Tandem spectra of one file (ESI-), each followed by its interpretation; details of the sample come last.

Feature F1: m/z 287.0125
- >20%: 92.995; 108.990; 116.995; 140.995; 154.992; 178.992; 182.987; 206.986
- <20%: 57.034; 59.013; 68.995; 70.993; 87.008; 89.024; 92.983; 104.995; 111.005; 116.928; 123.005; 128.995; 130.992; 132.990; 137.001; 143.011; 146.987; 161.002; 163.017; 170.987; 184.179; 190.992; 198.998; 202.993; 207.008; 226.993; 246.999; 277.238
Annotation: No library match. No confident formula. The spectrum may be mixed. tR 8.6 min. CE 35.

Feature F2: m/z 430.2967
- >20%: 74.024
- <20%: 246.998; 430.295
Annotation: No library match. Tentative formulas, best first: C26H40NO4- 0.29. The spectrum may be mixed. tR 9.3 min. CE 35.

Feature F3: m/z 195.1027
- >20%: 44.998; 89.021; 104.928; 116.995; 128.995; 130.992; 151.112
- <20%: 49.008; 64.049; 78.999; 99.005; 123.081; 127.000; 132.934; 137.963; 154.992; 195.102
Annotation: C11H15O3-; most likely C11H16O3 as [M-H]-. No structure assigned. Much of the strong signal is not assigned to this ion. tR 8.4 min. CE 35.

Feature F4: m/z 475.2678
- >20%: 407.279 [C24H39O5- loss of CHNaO2]; 475.266 [precursor]
- <20%: 68.995 [CH2NaO2-]; 112.985 [C2H2NaO4-]; 343.263 [C23H35O2-]; 408.283
Annotation: [M-H+HCOONa]- of C24H40O5; probably cholic acid, CC(CCC(=O)O)C1CCC2C3C(O)CC4CC(O)CCC4(C)C3CC(O)C12C or a near isomer. This ion alone may not settle the call. tR 8.7 min. CE 35.

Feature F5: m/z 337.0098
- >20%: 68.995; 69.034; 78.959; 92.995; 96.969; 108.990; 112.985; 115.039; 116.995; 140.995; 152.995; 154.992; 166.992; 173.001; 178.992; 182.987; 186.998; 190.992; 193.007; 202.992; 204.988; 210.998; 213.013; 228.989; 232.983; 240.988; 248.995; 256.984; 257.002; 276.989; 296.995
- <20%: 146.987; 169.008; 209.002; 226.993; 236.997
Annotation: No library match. No confident formula. The spectrum may be mixed. tR 9.0 min. CE 35.

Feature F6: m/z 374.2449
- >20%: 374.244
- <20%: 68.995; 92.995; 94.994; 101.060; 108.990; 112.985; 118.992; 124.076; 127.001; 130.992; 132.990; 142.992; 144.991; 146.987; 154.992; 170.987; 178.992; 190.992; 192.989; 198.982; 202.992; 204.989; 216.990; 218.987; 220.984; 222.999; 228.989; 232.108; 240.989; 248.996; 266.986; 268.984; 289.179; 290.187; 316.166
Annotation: Best ion formula, uncertain: C21H32N3O3-. tR 9.0 min. CE 35.

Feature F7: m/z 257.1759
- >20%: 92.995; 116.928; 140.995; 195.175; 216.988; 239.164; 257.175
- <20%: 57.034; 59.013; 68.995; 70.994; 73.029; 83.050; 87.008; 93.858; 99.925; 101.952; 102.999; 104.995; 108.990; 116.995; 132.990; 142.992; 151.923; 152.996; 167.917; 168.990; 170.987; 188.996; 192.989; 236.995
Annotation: C14H25O4-; most likely C14H26O4 as [M-H]-. No structure assigned. Much of the strong signal is not assigned to this ion. The spectrum may be mixed. tR 9.0 min. CE 35.

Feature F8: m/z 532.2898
- >20%: 74.024 [C2H4NO2-]; 255.232 [C16H31O2-]; 464.301
- <20%: 402.301; 532.288 [precursor]
Annotation: [M-H+HCOONa]- of C26H43NO6; probably glycocholic acid, CC(CCC(=O)NCC(=O)O)C1CCC2C3C(O)CC4CC(O)CCC4(C)C3CC(O)C12C or a near isomer. Class: Steroids and steroid derivatives. This ion alone may not settle the call. tR 8.3 min. CE 35.

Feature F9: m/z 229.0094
- >20%: 68.995 [CF3-]; 92.995 [C3F3-]; 112.985; 140.995; 161.001 [C7HF4- loss of CH2F2O]
- <20%: 44.998; 57.034; 59.014; 70.993 [C3FO-]; 73.029; 87.009; 90.999; 94.993; 108.990 [C3F3O-]; 116.928; 116.995 [C5F3-]; 123.005; 130.992 [C3F5- loss of C5H3FO]; 142.992 [C4F5- loss of C4H3FO]; 149.060; 180.990; 182.988; 185.154; 188.996; 209.002 [C8H2F5O- loss of HF]; 229.009 [precursor]
Annotation: C8H3F6O-; most likely C8H4F6O as [M-H]-. No structure assigned. tR 8.6 min. CE 35.
Candidates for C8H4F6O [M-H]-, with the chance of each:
  3,5-bis(trifluoromethyl)phenol, Oc1cc(C(F)(F)F)cc(C(F)(F)F)c1, p=39%
  2-[3,3,3-trifluoro-2-(trifluoromethyl)prop-1-enyl]furan, FC(F)(F)C(=Cc1ccco1)C(F)(F)F, p=16%
  none of these, p=45%

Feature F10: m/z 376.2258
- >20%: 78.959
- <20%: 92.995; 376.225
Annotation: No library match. Tentative formulas, best first: C18H35NO5P- 0.61. If right, neutral C18H36NO5P, [M-H]-. tR 9.1 min. CE 35.

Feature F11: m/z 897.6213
- >20%: 112.985; 448.306 [C26H42NO5-]
- <20%: 148.017; 208.178; 315.254; 653.026
Annotation: Best ion formula, uncertain: C52H85N2O10-. This ion alone may not settle the call. tR 8.9 min. CE 35.

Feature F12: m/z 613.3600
- >20%: 75.008 [C2H3O3-]; 85.029 [C4H5O2-]; 113.024 [C5H5O3-]; 613.358 [precursor]
- <20%: 71.013 [C3H3O2-]; 72.993 [C2HO3-]; 87.008 [C3H3O3-]; 95.013 [C5H3O2-]; 99.008 [C4H3O3-]; 112.016; 115.003 [C4H3O4-]; 116.928; 129.018 [C5H5O4-]; 157.014 [C6H5O5-]
Annotation: Best ion formula, uncertain: C32H53O11-. tR 8.2 min. CE 35.

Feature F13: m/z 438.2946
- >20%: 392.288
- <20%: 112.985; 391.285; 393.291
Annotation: Composition C25H41O6-; not identified further. What was isolated is the M+1 isotope of that ion. tR 9.4 min. CE 35.

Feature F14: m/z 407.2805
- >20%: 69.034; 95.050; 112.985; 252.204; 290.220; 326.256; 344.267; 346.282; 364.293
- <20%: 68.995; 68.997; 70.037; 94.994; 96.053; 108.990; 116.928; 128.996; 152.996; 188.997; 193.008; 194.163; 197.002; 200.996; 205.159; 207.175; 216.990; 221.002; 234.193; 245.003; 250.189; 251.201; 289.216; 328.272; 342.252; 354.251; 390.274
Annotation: C24H39O5-; most likely C24H40O5 as [M-H]-. No structure assigned. Much of the strong signal is not assigned to this ion. tR 8.7 min. CE 35.

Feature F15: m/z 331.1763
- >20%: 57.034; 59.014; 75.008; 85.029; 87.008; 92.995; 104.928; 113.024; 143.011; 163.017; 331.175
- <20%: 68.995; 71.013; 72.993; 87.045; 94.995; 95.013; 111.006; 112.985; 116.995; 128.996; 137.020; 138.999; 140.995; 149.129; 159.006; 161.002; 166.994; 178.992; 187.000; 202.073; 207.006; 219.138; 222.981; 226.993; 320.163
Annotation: Best ion formula, uncertain: C16H27O7-. Much of the strong signal is not assigned to this ion. The spectrum may be mixed. tR 8.2 min. CE 35.

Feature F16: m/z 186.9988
- >20%: 92.995 [C3F3- loss of C3HF3]; 116.995 [C5F3- loss of CHF3]
- <20%: 44.998; 57.034; 59.013; 68.995 [CF3-]; 70.993; 78.999; 97.065; 99.005 [C5HF2- loss of CF4]; 125.096; 143.070; 166.993 [C6F5- loss of HF]
Annotation: Best ion formula, uncertain: C6HF6-. tR 8.2 min. CE 35.

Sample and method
Species: Homo sapiens
Instrument: Thermo Orbitrap Fusion Lumos Tribrid
Sample metadata: clinical group: leukemia, long-term responder to CD19 CAR T therapy; method: reversed-phase negative; material: bone marrow serum; time: day 28 after CAR T infusion; treatment: CD19 CAR T cell therapy; sample source: Bone marrow serum
Study: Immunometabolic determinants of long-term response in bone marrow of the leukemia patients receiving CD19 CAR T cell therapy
